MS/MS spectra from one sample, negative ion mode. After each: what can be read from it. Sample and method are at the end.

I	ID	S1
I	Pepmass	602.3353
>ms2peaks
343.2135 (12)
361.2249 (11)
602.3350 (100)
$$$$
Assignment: Tentative composition C34H44N5O5-. (p = 0.85).
Annotated peaks: m/z 602.3350 C34H44N5O5- (precursor) | m/z 361.2249 C19H29N4O3- | m/z 343.2135 C19H27N4O2-

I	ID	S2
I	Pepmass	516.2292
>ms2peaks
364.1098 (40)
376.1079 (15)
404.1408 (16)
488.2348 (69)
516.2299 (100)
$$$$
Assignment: Tentative composition C33H30N3O3-. (p = 0.73).
Annotated peaks: m/z 516.2299 C33H30N3O3- (precursor) | m/z 488.2348 C32H30N3O2- | m/z 404.1408 C26H18N3O2- | m/z 364.1098 C23H14N3O2-

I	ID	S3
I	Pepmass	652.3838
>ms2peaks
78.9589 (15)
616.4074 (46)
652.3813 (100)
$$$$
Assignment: Probably HexCer 26:2;O4, C32H59NO10, as [M+Cl]-. Another ion of the same compound would help confirm this. (p = 0.75).
Annotated peaks: m/z 652.3813 C32H59ClNO10- (precursor) | m/z 616.4074 C32H58NO10- | m/z 78.9589 CClO2-
